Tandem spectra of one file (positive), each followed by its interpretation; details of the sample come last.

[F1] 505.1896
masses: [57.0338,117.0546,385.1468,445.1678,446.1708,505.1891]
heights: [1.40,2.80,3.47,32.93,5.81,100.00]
assignment: ["C3H5O+","C5H9O3+","C16H26NaO9+","C18H30NaO11+ (loss of C2H4O2)",null,"C20H34NaO13+ precursor"]
What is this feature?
Likely formula C20H34O13 ([M+Na]+, ion C20H34NaO13+). Confidence 0.90. Observed at 3.9 min.

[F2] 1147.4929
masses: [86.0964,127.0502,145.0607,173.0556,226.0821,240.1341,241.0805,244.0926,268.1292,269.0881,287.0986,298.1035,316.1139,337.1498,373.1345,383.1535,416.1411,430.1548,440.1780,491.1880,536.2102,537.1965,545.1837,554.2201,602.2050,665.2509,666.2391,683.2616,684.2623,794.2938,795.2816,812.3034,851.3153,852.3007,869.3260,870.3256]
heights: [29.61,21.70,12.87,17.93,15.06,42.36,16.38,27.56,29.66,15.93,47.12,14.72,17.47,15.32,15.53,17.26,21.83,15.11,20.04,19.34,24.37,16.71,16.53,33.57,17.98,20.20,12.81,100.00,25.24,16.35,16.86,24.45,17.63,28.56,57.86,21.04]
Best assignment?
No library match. No confident formula. Fragments with one fitting formula: 173.0556 C6H9N2O4+, 145.0607 C5H9N2O3+, 127.0502 C5H7N2O2+, 86.0964 C5H12N+. Observed at 3.9 min.

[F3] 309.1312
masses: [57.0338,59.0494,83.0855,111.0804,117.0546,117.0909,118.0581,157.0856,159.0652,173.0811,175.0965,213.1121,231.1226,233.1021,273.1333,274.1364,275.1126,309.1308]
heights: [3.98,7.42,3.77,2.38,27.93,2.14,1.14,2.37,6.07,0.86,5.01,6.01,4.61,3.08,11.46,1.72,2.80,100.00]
assignment: ["C3H5O+","C3H7O+","C6H11+","C7H11O+","C5H9O3+","C6H13O2+",null,"C8H13O3+","C7H11O4+",null,"C8H15O4+","C11H17O4+ (loss of C3H5NaO2)","C11H19O5+ (loss of C3H3NaO)","C10H17O6+ (loss of C4H5Na)","C13H21O6+ (loss of CHNa)",null,null,"C14H22NaO6+ precursor"]
Best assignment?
Best ion formula, uncertain: C14H22NaO6+. Another ion of the same compound would help confirm this. Confidence 0.75. Observed at 4.0 min.

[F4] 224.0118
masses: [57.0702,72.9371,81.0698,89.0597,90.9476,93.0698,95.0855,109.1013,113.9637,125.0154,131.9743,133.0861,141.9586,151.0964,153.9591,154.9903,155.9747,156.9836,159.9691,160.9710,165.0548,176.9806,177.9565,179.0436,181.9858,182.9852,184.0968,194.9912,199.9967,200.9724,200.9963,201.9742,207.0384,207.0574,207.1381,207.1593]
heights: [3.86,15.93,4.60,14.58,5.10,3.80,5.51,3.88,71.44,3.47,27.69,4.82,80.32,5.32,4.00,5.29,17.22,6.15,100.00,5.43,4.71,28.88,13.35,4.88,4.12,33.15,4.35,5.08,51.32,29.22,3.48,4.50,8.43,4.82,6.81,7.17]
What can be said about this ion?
Likely inorganic or metal-containing ion. Confidence 0.80. Observed at 3.8 min.

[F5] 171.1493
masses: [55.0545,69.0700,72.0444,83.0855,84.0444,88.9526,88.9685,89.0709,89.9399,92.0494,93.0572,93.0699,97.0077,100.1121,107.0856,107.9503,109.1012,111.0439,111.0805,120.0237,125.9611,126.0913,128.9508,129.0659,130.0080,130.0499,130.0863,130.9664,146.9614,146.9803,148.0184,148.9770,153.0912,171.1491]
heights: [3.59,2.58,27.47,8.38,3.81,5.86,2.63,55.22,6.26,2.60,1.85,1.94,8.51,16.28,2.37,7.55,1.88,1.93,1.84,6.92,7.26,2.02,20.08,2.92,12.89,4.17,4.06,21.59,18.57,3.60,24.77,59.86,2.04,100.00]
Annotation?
Likely formula C9H18N2O ([M+H]+, ion C9H19N2O+). Observed at 4.0 min.

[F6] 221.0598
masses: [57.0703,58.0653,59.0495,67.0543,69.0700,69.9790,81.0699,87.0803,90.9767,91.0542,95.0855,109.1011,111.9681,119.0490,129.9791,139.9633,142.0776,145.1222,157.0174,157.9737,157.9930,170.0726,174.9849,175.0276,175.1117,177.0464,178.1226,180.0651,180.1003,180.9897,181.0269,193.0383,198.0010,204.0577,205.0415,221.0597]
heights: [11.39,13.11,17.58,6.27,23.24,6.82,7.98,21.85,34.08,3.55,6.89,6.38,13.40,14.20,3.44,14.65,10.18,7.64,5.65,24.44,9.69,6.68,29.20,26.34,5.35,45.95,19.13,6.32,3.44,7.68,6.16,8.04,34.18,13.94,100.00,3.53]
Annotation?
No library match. No confident formula. Fragments with one fitting formula: 81.0699 C6H9+, 69.0700 C5H9+, 67.0543 C5H7+, 59.0495 C3H7O+, 58.0653 C3H8N+, 57.0703 C4H9+. Observed at 3.8 min.

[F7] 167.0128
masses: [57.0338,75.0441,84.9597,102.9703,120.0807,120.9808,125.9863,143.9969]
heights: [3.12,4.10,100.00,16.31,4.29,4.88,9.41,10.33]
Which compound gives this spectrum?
Likely inorganic or metal-containing ion. Confidence 0.80. Observed at 3.9 min.

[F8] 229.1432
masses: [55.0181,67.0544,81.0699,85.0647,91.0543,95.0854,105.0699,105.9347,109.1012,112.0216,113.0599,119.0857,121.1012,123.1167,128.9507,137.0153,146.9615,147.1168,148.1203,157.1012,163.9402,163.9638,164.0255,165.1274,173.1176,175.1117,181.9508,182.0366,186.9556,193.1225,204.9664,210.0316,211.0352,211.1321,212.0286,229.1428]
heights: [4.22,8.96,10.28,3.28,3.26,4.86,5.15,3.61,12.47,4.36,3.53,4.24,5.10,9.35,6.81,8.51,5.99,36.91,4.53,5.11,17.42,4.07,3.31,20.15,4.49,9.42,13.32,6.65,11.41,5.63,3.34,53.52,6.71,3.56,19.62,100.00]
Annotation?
Best ion formula, uncertain: C12H21O4+. Observed at 3.9 min.

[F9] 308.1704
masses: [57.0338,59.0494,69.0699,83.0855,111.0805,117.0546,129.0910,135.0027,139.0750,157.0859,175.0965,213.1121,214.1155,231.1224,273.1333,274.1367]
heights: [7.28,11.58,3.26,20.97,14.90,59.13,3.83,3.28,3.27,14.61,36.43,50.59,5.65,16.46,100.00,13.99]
assignment: ["C3H5O+","C3H7O+",null,"C6H11+","C7H11O+","C5H9O3+",null,null,null,"C8H13O3+","C8H15O4+","C11H17O4+ (loss of C2H9NO3)",null,"C11H19O5+ (loss of C2H7NO2)","C13H21O6+ (loss of H2O + NH3)",null]
Annotation?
Best ion formula, uncertain: C13H26NO7+. Observed at 4.0 min.

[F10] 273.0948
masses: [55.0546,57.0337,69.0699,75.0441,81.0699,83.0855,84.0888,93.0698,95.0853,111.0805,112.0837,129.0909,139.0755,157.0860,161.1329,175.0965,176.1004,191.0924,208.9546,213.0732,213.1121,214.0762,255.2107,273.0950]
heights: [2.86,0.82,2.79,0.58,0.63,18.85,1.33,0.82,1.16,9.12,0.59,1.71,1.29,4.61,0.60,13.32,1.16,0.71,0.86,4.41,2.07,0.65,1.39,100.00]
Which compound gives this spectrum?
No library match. Candidate ion formulas, none certain: C10H18NaO7+ (80% of fragment height). Precursor loses C2H4O2 to 213.0732. Fragments with one fitting formula: 157.0860 C8H13O3+, 111.0805 C7H11O+, 95.0853 C7H11+, 83.0855 C6H11+, 69.0699 C5H9+, 55.0546 C4H7+. Observed at 3.9 min.

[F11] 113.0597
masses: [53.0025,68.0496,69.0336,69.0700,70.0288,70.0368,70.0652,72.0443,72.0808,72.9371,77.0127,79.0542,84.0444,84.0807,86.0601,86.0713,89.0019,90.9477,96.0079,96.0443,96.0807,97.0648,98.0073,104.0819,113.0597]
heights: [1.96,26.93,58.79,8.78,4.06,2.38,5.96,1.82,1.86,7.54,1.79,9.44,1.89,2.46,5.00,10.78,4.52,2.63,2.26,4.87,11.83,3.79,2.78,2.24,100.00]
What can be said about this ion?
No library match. No confident formula. Precursor loses CO2 to 69.0700. Fragments with one fitting formula: 97.0648 C6H9O+, 79.0542 C6H7+, 70.0288 C3H4NO+, 69.0700 C5H9+, 69.0336 C4H5O+, 68.0496 C4H6N+. Observed at 3.9 min.

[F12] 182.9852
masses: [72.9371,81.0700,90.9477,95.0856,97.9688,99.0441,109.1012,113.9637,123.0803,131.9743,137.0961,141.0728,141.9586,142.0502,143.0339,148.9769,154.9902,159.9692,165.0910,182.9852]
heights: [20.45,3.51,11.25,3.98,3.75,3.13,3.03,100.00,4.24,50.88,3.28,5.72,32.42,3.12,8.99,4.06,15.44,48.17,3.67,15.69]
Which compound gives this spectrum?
Likely inorganic or metal-containing ion. Confidence 0.80. Observed at 3.9 min.

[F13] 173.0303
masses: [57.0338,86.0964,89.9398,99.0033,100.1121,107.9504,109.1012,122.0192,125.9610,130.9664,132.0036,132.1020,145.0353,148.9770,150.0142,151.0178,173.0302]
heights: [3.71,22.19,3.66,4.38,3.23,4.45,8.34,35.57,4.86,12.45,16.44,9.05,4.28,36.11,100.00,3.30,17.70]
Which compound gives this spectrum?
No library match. No confident formula. Observed at 3.9 min.

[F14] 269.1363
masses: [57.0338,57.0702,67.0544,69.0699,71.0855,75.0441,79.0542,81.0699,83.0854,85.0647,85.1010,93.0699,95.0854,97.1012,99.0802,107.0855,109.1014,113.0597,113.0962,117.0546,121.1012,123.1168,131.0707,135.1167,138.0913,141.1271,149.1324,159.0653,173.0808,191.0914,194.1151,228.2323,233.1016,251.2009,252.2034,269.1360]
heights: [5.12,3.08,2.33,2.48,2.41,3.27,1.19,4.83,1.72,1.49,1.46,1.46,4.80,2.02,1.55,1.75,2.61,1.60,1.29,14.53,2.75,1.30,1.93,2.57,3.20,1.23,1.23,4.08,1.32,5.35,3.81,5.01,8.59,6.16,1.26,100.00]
assignment: ["C3H5O+","C4H9+","C5H7+","C5H9+","C5H11+","C3H7O2+","C6H7+","C6H9+","C6H11+","C5H9O+","C6H13+","C7H9+","C7H11+","C7H13+","C6H11O+","C8H11+","C8H13+","C6H9O2+","C7H13O+","C5H9O3+","C9H13+","C9H15+","C6H11O3+","C10H15+",null,"C9H17O+","C11H17+","C7H11O4+","C8H13O4+ (loss of C4H9NaO)","C8H15O5+ (loss of C4H7Na)",null,null,null,null,null,"C12H22NaO5+ precursor"]
What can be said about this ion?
Best ion formula, uncertain: C12H22NaO5+. Another ion of the same compound would help confirm this. Confidence 0.72. Observed at 3.9 min.

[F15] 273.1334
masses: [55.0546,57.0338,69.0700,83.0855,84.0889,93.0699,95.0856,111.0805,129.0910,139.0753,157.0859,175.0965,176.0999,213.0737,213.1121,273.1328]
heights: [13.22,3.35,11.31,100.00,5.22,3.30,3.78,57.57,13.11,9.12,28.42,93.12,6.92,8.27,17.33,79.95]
assignment: ["C4H7+",null,"C5H9+","C6H11+",null,null,null,"C7H11O+","C7H13O2+","C8H11O2+","C8H13O3+","C8H15O4+ (loss of C5H6O2)",null,null,"C11H17O4+ (loss of C2H4O2)","C13H21O6+ precursor"]
Which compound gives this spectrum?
Best ion formula, uncertain: C13H21O6+. Confidence 0.59. Observed at 4.0 min.

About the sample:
MS platform: Q Exactive
Preparation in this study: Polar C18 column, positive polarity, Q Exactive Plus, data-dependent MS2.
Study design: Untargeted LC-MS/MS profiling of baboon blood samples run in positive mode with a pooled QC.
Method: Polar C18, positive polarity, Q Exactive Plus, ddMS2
Run type: pooled QC
Study: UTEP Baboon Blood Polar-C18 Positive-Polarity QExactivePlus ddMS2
